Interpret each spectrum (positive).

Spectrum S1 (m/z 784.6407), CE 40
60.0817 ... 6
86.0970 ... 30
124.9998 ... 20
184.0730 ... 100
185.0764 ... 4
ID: Probably SM 40:3;O2, C45H87N2O6P, as [M+H]+. The selected precursor is its M+1 isotope peak. Confidence 0.90. The spectrum may be mixed. RT 9.3 min.

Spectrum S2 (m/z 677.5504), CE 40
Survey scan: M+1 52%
53.0394 ... 13 C4H5+
55.0551 ... 42 C4H7+
57.0708 ... 11 C4H9+
65.0393 ... 9 C5H5+
67.0550 ... 75 C5H7+
69.0706 ... 47 C5H9+
79.0548 ... 59 C6H7+
81.0705 ... 62 C6H9+
83.0861 ... 29 C6H11+
91.0547 ... 83 C7H7+
93.0703 ... 45 C7H9+
95.0859 ... 51 C7H11+
97.1016 ... 19 C7H13+
105.0702 ... 34 C8H9+
107.0858 ... 17 C8H11+
109.1013 ... 22 C8H13+
117.0700 ... 28 C9H9+
119.0857 ... 19 C9H11+
121.1012 ... 17 C9H13+
129.0700 ... 13 C10H9+
131.0855 ... 29 C10H11+
133.1013 ... 9 C10H13+
135.1166 ... 9 C10H15+
143.0854 ... 9 C11H11+
145.1011 ... 13 C11H13+
293.2827 ... 18
367.3206 ... 8 C23H43O3+
677.5497 ... 100 precursor
ID: Best ion formula, uncertain: C45H73O4+. Confidence 0.84. RT 9.3 min.

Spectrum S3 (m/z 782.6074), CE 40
60.0816 ... 5 C3H10N+
86.0970 ... 29 C5H12N+
124.9998 ... 19 C2H6O4P+
184.0730 ... 100
ID: Best ion formula, uncertain: C45H85NO7P+. The spectrum may be mixed. RT 9.4 min.

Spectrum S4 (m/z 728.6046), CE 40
55.0551 ... 41 C4H7+
57.0343 ... 7 C3H5O+
57.0707 ... 23 C4H9+
67.0549 ... 26 C5H7+
69.0706 ... 53 C5H9+
71.0860 ... 10 C5H11+
79.0546 ... 11 C6H7+
81.0705 ... 26 C6H9+
82.0656 ... 10 C5H8N+
83.0861 ... 40 C6H11+
85.1017 ... 5 C6H13+
93.0703 ... 10 C7H9+
95.0860 ... 21 C7H11+
97.1015 ... 32 C7H13+
109.1014 ... 9 C8H13+
111.1171 ... 8 C8H15+
121.1013 ... 5 C9H13+
252.2683 ... 5 C17H34N+
264.2679 ... 79 C18H34N+
282.2794 ... 7 C18H36NO+
306.2798 ... 7 C20H36NO+
337.2747 ... 7 C21H37O3+
338.2762 ... 11
363.2856 ... 6
364.2956 ... 11
365.2949 ... 8
548.5392 ... 15 C36H70NO2+
587.5386 ... 100 C39H71O3+
ID: Likely formula C42H81NO8 ([M+H]+, ion C42H82NO8+). Likely class: Sphingolipids. A better scan would help confirm this. Confidence 0.86. The spectrum may be mixed. RT 9.4 min.

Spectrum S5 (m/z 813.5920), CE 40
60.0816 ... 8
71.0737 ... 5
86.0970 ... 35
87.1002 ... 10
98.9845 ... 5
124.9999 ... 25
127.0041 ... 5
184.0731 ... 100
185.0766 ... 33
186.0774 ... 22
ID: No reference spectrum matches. Formula: undetermined. Small ions: 86.0970 C5H12N+, 60.0816 C3H10N+. The spectrum may be mixed. RT 9.2 min.

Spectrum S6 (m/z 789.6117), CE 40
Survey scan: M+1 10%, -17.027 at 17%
60.0816 ... 8 C3H10N+
71.0737 ... 5
86.0970 ... 34 C5H12N+
87.1002 ... 10
98.9846 ... 6 H4O4P+
124.9998 ... 24 C2H6O4P+
127.0040 ... 5
184.0731 ... 100
185.0766 ... 35
186.0774 ... 25
789.6080 ... 4 precursor
ID: A weak lead: PC 33:0, C41H82NO8P, [M+CH3CN+H]+. This ion alone may not settle the call. Confidence 0.57. RT 9.3 min.

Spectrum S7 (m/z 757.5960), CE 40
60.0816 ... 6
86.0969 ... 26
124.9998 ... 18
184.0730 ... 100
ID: Best ion formula, uncertain: C43H83NO7P+. The spectrum may be mixed. RT 9.4 min.

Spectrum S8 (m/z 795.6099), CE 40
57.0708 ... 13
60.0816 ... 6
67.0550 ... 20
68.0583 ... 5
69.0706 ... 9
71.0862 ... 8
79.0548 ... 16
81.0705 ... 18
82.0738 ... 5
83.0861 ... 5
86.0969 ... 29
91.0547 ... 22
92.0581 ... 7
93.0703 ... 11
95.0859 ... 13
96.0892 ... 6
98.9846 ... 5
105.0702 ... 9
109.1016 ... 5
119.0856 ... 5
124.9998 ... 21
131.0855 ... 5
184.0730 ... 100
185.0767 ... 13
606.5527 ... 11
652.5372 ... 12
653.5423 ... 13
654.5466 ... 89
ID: Probably PC O-38:5, C46H84NO7P, as [M+H]+. The selected precursor is its M+1 isotope peak. Confidence 0.88. The spectrum may be mixed. RT 9.4 min.

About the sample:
Organism: Mus musculus
MS platform: Thermo Q Exactive Plus Orbitrap
Sample: method: positive ion mode, reversed phase C18; genotype: Fgf21 floxed control (wild type); treatment: transverse aortic constriction; material: heart; time: 2 weeks post-surgery; sample source: Heart
Data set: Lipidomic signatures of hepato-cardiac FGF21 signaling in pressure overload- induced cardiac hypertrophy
